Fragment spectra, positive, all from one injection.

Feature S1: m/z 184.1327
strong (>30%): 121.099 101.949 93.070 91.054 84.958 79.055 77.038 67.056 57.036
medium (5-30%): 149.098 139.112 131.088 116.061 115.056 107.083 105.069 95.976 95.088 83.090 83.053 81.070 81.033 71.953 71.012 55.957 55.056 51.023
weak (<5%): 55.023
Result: The ion is C10H18NO2+. This scan alone may not settle the call. Some main peaks are unassigned, so the spectrum may be mixed. tR 184 s.

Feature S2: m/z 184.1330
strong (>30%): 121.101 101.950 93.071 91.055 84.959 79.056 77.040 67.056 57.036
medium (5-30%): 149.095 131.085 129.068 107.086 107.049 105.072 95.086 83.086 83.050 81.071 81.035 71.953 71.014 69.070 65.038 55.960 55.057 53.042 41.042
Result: The ion is C10H18NO2+. tR 186 s.

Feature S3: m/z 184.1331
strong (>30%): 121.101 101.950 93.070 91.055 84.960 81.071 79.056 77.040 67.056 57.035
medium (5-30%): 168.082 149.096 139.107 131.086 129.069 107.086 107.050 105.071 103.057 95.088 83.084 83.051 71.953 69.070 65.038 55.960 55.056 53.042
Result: The ion is C10H18NO2+. This scan alone may not settle the call. tR 187 s.

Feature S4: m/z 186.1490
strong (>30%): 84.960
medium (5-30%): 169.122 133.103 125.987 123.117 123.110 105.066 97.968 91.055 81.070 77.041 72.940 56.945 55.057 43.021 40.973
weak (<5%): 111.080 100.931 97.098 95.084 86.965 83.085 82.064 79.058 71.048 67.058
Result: The ion is C10H20NO2+. Some main peaks are unassigned, so the spectrum may be mixed. tR 187 s.

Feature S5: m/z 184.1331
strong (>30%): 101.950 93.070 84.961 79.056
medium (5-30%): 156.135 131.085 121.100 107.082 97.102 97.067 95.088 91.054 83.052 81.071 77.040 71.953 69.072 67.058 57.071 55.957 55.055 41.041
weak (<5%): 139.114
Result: The ion is C10H18NO2+. This scan alone may not settle the call. Some main peaks are unassigned, so the spectrum may be mixed. tR 197 s.

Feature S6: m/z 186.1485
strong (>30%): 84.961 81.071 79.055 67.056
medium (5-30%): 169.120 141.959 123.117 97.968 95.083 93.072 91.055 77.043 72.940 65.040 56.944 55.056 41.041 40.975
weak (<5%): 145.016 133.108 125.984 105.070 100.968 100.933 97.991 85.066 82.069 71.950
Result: The ion is C10H20NO2+. This scan alone may not settle the call. tR 200 s.

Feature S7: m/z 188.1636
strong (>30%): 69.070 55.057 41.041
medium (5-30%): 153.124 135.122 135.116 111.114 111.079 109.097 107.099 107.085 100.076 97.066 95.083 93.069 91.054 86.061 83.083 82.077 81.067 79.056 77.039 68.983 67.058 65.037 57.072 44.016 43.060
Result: Best ion formula, uncertain: C10H22NO2+. This scan alone may not settle the call. Some main peaks are unassigned, so the spectrum may be mixed. tR 206 s.

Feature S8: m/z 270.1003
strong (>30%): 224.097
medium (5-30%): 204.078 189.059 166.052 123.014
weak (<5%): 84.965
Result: Ranked ion formulas (unconfirmed): C12H17ClN3O2+ 0.55; C9H20NO6S+ 0.17. If right, neutral C12H16ClN3O2, [M+H]+. If C12H17ClN3O2+: fragment formulas: 224.097 C11H15ClN3+, 204.078 C9H15ClNO2+. tR 207 s.

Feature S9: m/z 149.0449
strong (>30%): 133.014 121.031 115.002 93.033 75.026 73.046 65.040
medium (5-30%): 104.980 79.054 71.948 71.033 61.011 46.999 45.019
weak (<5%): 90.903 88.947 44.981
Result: Fragments with one fitting formula: 79.054 C6H7+. tR 208 s.

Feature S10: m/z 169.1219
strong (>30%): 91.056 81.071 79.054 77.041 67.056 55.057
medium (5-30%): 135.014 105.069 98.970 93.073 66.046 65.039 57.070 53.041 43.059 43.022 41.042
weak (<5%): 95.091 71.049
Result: The ion is C10H17O2+. This ion alone may not settle the call. tR 208 s.

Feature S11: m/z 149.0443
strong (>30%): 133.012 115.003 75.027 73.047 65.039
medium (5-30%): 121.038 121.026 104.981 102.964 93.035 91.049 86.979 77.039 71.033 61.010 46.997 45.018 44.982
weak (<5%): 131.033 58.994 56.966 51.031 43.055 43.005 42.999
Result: Fragments with one fitting formula: 65.039 C5H5+. tR 211 s.

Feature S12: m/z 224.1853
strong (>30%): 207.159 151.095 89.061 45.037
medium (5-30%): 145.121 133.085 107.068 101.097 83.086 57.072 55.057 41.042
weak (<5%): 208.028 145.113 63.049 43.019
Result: [M+NH4]+ of C10H22O4, probably Triethylene glycol monobutyl ether, CCCCOCCOCCOCCO. tR 213 s.

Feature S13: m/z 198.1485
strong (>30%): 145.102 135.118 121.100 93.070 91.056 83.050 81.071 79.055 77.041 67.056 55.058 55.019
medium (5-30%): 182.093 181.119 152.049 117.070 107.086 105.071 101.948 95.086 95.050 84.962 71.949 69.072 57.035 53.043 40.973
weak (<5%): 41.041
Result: The ion is C11H20NO2+. tR 215 s.
Peaks:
57.035 C3H5O+ (loss of C8H15NO)
79.055 C6H7+ (loss of C5H13NO2)
81.071 C6H9+ (loss of C5H11NO2)
83.050 C5H7O+ (loss of C6H13NO)
93.070 C7H9+ (loss of C4H11NO2)
95.050 C6H7O+ (loss of C5H13NO)
95.086 C7H11+ (loss of C4H9NO2)
107.086 C8H11+ (loss of C3H9NO2)
117.070 C9H9+ (loss of C2H11NO2)
135.118 C10H15+ (loss of CH5NO2)
145.102 C11H13+ (loss of 2 H2O + NH3)

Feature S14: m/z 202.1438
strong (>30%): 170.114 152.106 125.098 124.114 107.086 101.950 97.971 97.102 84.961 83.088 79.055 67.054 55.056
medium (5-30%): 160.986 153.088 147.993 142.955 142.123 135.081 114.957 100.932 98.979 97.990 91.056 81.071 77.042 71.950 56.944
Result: Ion C10H20NO3+, likely [M+H]+ of C10H19NO3; structure open. Some main peaks are unassigned, so the spectrum may be mixed. tR 217 s.

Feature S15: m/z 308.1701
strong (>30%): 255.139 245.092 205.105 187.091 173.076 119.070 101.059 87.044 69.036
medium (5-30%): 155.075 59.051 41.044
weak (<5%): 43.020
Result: Best ion formula, uncertain: C13H26NO7+. This ion alone may not settle the call. tR 218 s.

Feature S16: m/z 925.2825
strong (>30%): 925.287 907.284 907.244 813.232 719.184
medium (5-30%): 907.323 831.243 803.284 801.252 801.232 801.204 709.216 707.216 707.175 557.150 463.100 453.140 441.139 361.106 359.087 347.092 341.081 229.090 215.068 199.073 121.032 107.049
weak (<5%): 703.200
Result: The ion is C56H45O13+. tR 219 s.

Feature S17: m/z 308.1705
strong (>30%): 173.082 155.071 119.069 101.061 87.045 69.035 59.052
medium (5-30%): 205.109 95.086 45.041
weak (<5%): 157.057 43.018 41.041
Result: The ion is C13H26NO7+. tR 221 s.
Peaks:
87.045 C4H7O2+
95.086 C7H11+
101.061 C5H9O2+
155.071 C8H11O3+ (loss of C5H15NO4)
173.082 C8H13O4+ (loss of C5H13NO3)
205.109 C12H15NO2+•

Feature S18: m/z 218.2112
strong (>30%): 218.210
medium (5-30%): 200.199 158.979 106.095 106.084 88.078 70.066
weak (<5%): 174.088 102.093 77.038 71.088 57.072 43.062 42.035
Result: The ion is C12H28NO2+. This scan alone may not settle the call. tR 222 s.

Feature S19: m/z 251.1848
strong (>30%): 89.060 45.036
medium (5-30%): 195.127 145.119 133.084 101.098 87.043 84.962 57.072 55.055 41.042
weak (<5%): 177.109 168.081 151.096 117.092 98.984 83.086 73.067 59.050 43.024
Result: The ion is C12H27O5+. Some main peaks are unassigned, so the spectrum may be mixed. tR 222 s.

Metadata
Source given for the study: unidentified soil organisms
Instrument: TripleTOF 5600
Method: positive mode, TripleTOF 5600
Material: soil
Study: Nitrogen deposition soil samples
Repository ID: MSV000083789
